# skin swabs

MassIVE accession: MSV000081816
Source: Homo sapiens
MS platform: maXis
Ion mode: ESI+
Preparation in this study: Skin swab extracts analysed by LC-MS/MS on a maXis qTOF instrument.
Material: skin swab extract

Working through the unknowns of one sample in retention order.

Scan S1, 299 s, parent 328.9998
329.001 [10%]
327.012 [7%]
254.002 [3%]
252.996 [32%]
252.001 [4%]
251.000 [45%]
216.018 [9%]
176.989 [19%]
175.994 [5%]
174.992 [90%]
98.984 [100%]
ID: Formula: undetermined. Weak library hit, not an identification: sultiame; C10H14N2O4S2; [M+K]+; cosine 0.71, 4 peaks.

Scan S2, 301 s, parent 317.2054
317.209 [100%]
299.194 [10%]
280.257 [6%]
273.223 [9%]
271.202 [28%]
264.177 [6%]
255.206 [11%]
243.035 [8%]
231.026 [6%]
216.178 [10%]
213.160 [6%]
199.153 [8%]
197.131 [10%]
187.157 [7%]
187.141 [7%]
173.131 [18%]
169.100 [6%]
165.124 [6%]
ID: Ion formula probably C15H29N2O5+. This scan alone may not settle the call.
Fragment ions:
- m/z 165.124 C6H17N2O3+
- m/z 169.100 C13H13+
- m/z 173.131 C13H17+
- m/z 213.160 C11H21N2O2+
- m/z 255.206 C14H27N2O2+ (CH2O3 lost)
- m/z 264.177 C12H26NO5+ (C3H3N lost)
- m/z 271.202 C14H27N2O3+ (CH2O2 lost)
- m/z 299.194 C15H27N2O4+ (H2O lost)
- m/z 317.209 precursor

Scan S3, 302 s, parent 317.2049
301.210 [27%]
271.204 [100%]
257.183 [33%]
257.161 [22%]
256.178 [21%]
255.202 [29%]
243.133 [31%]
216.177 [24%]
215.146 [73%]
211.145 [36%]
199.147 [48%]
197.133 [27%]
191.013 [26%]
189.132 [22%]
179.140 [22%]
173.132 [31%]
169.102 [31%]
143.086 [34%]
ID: Ion formula probably C18H30NaO3+. This spectrum alone may not be enough to confirm it.
Fragment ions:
- m/z 143.086 C11H11+
- m/z 169.102 C13H13+
- m/z 179.140 C10H20NaO+
- m/z 197.133 C15H17+
- m/z 243.133 C14H20NaO2+ (C4H10O lost)
- m/z 271.204 C17H28NaO+ (CH2O2 lost)

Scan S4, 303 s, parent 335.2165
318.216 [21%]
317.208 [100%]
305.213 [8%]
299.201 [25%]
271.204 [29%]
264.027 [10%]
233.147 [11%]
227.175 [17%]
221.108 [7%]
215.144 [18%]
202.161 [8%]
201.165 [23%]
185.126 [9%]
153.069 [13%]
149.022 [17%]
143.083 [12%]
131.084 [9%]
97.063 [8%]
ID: Mass differences fit H2O to 317.208. Ranked ion formulas (unconfirmed): C15H31N2O6+, score 0.63. The first would be C15H30N2O6 as [M+H]+. Under C15H31N2O6+: fragments: 317.208 C15H29N2O5+, 271.204 C14H27N2O3+, 233.147 C10H21N2O4+, 227.175 C12H23N2O2+, 202.161 C14H20N+, 185.126 C9H17N2O2+, 153.069 C12H9+, 149.022 C8H5O3+, 131.084 C10H11+, 97.063 C6H9O+. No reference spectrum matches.

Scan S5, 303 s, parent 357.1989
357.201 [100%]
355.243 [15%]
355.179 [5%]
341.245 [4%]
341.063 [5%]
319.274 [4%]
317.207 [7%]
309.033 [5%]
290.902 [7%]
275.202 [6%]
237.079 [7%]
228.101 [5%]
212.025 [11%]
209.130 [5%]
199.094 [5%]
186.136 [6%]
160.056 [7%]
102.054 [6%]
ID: Ion formula probably C20H30NaO4+. This scan alone may not settle the call.

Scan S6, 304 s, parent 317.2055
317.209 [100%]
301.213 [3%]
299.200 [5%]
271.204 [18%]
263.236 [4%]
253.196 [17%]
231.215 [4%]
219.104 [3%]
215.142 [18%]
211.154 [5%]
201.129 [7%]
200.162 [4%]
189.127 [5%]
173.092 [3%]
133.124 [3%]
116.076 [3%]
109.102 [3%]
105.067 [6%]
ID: Ion formula probably C15H29N2O5+. This scan alone may not settle the call.

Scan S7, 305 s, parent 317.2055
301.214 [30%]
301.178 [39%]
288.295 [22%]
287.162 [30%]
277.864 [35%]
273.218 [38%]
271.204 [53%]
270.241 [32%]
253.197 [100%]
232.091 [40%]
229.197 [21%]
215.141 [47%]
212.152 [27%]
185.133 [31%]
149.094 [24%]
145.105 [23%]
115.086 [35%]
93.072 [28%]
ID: Ion formula probably C15H29N2O5+. This scan alone may not settle the call.

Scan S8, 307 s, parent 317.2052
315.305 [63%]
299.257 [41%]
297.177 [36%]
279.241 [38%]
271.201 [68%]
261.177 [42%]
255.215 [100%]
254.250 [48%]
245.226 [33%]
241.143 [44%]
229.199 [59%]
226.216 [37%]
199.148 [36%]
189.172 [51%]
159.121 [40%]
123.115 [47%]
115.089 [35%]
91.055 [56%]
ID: Ion formula probably C15H29N2O5+. This scan alone may not settle the call.

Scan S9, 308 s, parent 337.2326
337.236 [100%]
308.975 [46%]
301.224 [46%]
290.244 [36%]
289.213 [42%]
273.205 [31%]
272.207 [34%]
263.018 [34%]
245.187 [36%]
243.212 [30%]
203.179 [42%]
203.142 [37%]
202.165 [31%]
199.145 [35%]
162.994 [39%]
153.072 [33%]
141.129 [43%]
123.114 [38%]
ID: Composition C20H33O4+; not identified further. This scan alone may not settle the call. Some main peaks are unassigned, so the spectrum may be mixed.

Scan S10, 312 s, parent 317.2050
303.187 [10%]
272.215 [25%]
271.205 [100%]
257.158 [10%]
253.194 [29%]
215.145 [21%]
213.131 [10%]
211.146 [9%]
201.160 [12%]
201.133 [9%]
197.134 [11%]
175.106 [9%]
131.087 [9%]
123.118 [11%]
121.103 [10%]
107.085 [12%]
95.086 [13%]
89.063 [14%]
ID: Ion formula probably C15H29N2O5+. This scan alone may not settle the call.

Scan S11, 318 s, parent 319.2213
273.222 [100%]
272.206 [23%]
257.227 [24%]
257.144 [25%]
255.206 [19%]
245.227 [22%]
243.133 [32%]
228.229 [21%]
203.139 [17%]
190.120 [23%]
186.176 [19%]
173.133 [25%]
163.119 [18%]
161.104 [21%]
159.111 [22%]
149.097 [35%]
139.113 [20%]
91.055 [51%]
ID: Ion formula probably C20H29O3+. What was isolated is the M+2 isotope of that ion.

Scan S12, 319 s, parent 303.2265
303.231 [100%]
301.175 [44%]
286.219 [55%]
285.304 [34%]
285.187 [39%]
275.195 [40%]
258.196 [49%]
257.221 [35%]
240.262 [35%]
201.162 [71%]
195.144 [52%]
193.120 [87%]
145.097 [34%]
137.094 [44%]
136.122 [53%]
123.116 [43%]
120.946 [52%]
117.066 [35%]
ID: Ion formula probably C20H29O2+. What was isolated is the M+2 isotope of that ion.

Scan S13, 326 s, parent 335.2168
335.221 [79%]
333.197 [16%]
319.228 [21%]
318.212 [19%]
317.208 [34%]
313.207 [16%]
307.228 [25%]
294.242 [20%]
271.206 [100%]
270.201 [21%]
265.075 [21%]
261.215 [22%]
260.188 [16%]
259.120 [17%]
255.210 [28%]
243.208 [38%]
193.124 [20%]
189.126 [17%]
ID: Mass differences fit H2O to 317.208, C2H2O3 to 261.215. Formula: undetermined. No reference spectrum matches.

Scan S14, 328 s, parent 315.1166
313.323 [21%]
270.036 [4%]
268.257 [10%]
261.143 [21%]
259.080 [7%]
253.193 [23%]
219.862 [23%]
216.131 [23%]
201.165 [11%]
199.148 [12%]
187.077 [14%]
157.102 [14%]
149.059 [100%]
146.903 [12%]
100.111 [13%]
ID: Fragments with one fitting formula: 100.111 C6H14N+. Ranked ion formulas (unconfirmed): C17H19N2O2S+, score 0.15. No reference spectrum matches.

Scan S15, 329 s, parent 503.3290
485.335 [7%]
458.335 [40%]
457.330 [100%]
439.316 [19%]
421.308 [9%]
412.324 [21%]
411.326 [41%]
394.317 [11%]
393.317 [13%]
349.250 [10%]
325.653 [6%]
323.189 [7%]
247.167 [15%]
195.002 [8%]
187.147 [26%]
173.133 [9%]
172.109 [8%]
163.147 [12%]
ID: Mass differences fit CH2O2 + H2O to 439.316. Ranked ion formulas (unconfirmed): C29H47N2O3S+, score 0.09. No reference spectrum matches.

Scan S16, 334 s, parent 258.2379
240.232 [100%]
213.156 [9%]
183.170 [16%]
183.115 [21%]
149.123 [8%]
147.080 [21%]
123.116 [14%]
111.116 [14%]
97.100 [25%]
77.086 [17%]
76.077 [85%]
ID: Formula: undetermined. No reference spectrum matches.

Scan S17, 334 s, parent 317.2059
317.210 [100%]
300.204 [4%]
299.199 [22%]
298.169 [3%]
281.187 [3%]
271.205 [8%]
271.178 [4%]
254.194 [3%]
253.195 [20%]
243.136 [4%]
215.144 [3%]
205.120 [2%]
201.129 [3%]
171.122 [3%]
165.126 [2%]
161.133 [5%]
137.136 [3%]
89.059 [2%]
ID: Ion formula probably C18H30NaO3+. This spectrum alone may not be enough to confirm it.
Fragment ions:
- m/z 161.133 C12H17+
- m/z 215.144 C15H19O+
- m/z 243.136 C14H20NaO2+ (C4H10O lost)
- m/z 271.205 C17H28NaO+ (CH2O2 lost)
- m/z 299.199 C18H28NaO2+ (H2O lost)
- m/z 317.210 precursor

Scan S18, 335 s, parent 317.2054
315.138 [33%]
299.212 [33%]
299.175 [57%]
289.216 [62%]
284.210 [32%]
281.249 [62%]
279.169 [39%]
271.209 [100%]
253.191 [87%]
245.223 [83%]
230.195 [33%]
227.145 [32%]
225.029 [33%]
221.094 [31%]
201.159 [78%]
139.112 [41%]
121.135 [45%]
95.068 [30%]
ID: Ion formula probably C15H29N2O5+. This spectrum alone may not be enough to confirm it.

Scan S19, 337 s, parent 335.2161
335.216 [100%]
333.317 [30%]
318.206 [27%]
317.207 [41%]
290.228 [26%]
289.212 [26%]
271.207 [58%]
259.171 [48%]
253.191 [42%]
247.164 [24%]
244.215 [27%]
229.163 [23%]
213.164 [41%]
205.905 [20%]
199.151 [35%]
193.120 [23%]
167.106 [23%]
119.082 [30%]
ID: Mass differences fit H2O to 317.207, CH2O2 to 289.212. Formula: undetermined. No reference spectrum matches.

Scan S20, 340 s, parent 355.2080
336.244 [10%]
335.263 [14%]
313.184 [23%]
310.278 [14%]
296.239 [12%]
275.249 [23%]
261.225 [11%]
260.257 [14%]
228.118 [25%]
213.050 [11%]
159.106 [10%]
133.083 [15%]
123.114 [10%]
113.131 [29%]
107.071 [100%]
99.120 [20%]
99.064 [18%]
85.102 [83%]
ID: Mass differences fit SO3 to 275.249. Fragments with one fitting formula: 113.131 C8H17+, 85.102 C6H13+. Formula: undetermined. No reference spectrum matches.

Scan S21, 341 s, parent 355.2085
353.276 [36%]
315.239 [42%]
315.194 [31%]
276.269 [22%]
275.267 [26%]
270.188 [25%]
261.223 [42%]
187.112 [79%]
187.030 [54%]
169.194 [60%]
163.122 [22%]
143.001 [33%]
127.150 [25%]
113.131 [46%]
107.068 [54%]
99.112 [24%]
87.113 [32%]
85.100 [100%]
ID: Fragments with one fitting formula: 169.194 C12H25+, 113.131 C8H17+, 107.068 C4H11O3+, 85.100 C6H13+. Formula: undetermined. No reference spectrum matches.

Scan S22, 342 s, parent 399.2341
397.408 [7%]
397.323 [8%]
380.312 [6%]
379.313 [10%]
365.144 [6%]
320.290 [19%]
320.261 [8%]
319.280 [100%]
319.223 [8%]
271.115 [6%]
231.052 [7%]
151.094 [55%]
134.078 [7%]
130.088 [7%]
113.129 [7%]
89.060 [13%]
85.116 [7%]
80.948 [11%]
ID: Mass differences fit SO3 to 319.280. Fragments with one fitting formula: 89.060 C4H9O2+. Formula: undetermined. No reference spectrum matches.

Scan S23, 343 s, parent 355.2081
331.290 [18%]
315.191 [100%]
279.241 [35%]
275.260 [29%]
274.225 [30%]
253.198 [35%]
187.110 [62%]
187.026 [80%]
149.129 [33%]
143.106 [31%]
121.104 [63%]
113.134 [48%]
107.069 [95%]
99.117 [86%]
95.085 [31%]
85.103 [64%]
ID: Fragments with one fitting formula: 107.069 C4H11O3+, 99.117 C7H15+. Formula: undetermined. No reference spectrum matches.

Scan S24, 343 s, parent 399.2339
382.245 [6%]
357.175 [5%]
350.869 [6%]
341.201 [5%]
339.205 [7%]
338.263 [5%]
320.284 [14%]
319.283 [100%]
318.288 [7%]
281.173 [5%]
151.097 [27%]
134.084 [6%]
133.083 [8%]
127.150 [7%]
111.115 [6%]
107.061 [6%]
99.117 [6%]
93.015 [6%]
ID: Fragments with one fitting formula: 127.150 C9H19+, 111.115 C8H15+, 99.117 C7H15+. Formula: undetermined. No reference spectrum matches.

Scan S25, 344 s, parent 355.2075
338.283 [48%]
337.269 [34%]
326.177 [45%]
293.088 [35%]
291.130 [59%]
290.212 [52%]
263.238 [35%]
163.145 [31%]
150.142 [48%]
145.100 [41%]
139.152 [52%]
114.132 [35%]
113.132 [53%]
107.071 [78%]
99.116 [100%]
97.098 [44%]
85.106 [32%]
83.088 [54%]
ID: Fragments with one fitting formula: 113.132 C8H17+, 99.116 C7H15+. Formula: undetermined. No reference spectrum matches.
